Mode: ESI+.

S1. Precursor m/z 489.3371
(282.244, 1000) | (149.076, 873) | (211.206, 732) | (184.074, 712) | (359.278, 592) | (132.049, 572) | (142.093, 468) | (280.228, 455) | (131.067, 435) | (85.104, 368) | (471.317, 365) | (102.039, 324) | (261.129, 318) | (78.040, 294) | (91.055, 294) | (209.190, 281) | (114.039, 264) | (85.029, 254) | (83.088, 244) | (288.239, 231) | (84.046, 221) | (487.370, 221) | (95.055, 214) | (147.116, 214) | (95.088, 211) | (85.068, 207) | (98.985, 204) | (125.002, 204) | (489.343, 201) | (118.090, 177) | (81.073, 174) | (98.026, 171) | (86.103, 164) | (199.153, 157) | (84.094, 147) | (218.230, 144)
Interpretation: By mass alone: 91.055 C7H7+, 85.029 C4H5O2+, 84.046 C4H6NO+. Often a marker: 91.055 (benzyl or tropylium), 84.046 (glutamate or glutamine fragment); isomers are possible. No confident formula. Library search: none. Observed at 3.5 min.

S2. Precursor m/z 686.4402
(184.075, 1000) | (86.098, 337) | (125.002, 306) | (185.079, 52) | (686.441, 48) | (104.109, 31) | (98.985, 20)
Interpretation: Tentative composition C36H65NO9P+. Class: Glycerophospholipids. Observed at 3.5 min.

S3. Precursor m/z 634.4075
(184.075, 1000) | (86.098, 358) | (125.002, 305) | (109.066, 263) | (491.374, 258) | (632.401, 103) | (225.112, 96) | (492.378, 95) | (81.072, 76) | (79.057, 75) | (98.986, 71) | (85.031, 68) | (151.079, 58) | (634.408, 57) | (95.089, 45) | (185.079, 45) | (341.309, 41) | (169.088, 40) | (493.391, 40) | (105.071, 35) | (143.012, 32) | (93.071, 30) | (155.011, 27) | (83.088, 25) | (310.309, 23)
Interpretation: A weak lead: PC 24:2;O, C32H60NO9P, [M+H]+. Observed at 3.6 min.
Annotated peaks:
- 109.066 C7H9O+
- 184.075 C5H15NO4P+
- 225.112 C12H17O4+
- 491.374 C30H51O5+
- 493.391 C30H53O5+

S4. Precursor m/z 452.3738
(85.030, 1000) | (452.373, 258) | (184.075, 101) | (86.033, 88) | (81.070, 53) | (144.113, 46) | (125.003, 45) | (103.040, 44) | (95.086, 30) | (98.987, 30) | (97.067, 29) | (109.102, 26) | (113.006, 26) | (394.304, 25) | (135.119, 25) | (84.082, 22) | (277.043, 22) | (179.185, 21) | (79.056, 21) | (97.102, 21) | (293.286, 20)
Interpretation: Ion formula C27H50NO4+; adduct and structure open. This scan alone may not settle the call. Much of the strong signal is not assigned to this ion. Observed at 3.4 min.

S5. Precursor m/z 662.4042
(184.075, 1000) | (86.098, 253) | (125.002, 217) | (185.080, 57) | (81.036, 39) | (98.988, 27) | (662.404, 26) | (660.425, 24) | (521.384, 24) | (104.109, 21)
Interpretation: Tentative composition C33H61NO10P+. Observed at 3.5 min.

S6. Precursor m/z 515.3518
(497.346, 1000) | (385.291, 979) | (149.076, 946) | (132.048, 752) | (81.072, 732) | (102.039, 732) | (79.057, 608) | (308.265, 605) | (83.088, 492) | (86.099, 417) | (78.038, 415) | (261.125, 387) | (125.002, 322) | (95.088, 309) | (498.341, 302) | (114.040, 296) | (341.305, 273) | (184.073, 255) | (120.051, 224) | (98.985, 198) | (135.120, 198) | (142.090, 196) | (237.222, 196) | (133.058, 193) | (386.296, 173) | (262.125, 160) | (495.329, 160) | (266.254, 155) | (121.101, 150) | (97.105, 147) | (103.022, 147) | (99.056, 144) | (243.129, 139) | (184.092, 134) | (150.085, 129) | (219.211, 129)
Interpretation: Precursor loses H2O to 497.346. By mass alone: 121.101 C9H13+, 99.056 C4H7N2O+. No confident formula. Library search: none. Observed at 3.6 min.

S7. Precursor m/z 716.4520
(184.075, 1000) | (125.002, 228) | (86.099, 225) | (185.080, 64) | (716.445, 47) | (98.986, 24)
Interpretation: Tentative composition C35H68NNaO10P+. Another ion of the same compound would help confirm this. Observed at 3.6 min.

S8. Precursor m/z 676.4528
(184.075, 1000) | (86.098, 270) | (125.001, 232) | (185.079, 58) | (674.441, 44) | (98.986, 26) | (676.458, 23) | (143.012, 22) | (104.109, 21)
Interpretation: Tentative composition C35H67NO9P+. Observed at 3.6 min.

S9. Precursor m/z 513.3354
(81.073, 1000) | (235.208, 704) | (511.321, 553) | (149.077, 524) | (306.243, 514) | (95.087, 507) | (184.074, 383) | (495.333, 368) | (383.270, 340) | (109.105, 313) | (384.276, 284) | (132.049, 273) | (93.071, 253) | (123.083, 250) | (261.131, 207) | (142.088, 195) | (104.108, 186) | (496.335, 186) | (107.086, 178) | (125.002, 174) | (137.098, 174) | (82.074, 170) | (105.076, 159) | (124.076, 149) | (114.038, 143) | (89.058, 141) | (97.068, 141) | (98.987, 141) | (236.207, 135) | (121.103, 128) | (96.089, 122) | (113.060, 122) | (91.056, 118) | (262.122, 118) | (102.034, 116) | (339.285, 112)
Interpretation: By mass alone: 142.088 C7H12NO2+, 137.098 C9H13O+, 121.103 C9H13+, 107.086 C8H11+, 104.108 C5H14NO+, 102.034 C7H4N+, 93.071 C7H9+. Often a marker: 104.108 (choline); isomers are possible. No confident formula. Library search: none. Observed at 3.5 min.

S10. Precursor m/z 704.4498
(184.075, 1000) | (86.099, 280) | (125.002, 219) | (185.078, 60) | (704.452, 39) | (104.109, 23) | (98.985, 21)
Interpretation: A weak lead: PC 28:3;O2, C36H66NO10P, [M+H]+. Observed at 3.6 min.

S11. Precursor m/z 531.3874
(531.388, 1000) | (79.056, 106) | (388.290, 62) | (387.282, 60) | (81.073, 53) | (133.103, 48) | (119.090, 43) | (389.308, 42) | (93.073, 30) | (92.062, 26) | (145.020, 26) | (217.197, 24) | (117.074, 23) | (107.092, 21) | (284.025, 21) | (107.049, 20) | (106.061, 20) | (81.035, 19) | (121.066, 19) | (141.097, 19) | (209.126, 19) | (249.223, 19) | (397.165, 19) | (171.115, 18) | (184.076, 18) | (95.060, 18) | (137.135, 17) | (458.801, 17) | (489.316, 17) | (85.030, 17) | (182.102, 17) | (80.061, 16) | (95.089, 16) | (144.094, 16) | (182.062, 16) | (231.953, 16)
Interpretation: By mass alone: 85.030 C4H5O2+. No confident formula. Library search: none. Observed at 3.6 min.

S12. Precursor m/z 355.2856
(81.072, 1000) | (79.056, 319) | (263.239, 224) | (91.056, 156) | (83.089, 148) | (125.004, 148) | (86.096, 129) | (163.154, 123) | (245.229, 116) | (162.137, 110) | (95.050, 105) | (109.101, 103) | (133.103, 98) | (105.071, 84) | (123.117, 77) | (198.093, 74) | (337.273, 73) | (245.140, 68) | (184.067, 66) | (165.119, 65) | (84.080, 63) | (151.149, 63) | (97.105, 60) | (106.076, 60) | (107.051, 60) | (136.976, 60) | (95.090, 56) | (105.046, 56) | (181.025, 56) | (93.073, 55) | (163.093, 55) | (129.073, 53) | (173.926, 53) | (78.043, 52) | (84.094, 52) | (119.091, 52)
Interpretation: By mass alone: 151.149 C11H19+, 133.103 C10H13+, 123.117 C9H15+, 105.071 C8H9+, 86.096 C5H12N+, 84.080 C5H10N+. No confident formula. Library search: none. Observed at 3.6 min.

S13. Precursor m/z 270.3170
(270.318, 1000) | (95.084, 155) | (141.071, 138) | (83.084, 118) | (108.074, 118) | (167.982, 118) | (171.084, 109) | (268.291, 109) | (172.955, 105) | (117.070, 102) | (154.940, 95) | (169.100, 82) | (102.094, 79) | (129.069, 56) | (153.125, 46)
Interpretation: Tentative composition C18H40N+. This scan alone may not settle the call. Observed at 3.5 min.

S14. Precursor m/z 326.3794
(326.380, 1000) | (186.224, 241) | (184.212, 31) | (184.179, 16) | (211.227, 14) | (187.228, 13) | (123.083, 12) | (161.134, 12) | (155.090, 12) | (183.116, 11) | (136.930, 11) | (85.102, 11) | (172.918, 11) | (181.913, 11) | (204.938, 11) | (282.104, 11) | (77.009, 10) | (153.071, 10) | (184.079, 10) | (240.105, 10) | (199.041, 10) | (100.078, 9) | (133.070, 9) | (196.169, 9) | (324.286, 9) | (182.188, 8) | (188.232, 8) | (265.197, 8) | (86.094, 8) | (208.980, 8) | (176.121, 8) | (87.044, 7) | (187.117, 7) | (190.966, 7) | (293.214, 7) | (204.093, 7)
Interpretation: Tentatively Didecyl-dimethylammonium, CCCCCCCCCC[N+](C)(C)CCCCCCCCCC or a related isomer (C22H48N, [M]+). Class: Organonitrogen compounds. Observed at 3.4 min.
Annotated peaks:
- 85.102 C6H13+
- 186.224 C12H28N+
- 326.380 C22H48N+ precursor
Ranked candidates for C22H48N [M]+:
- 56% Didecyl-dimethylammonium, CCCCCCCCCC[N+](C)(C)CCCCCCCCCC
- 44% none of these

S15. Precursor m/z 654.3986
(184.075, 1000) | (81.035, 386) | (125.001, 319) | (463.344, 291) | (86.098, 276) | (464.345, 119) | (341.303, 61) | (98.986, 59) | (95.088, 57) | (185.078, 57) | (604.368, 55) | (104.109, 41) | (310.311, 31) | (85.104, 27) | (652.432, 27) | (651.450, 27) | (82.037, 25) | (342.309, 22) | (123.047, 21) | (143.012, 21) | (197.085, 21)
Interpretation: Tentative composition C31H61NO11P+. Another ion of the same compound would help confirm this. Observed at 3.4 min.
Annotated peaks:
- 463.344 C28H47O5+

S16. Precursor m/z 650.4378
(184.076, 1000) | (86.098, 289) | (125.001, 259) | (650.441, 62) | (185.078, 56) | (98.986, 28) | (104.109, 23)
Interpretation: Likely the lipid PC 25:1;O (C33H65NO9P, [M]+). Observed at 3.5 min.

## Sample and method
Source: Mus musculus
MS platform: maXis
Preparation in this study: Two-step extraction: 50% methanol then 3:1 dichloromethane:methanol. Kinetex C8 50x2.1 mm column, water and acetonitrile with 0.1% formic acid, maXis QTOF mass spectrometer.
Sample metadata: material: heart tissue; health: chronic Trypanosoma cruzi infection (Chagas disease)
Study: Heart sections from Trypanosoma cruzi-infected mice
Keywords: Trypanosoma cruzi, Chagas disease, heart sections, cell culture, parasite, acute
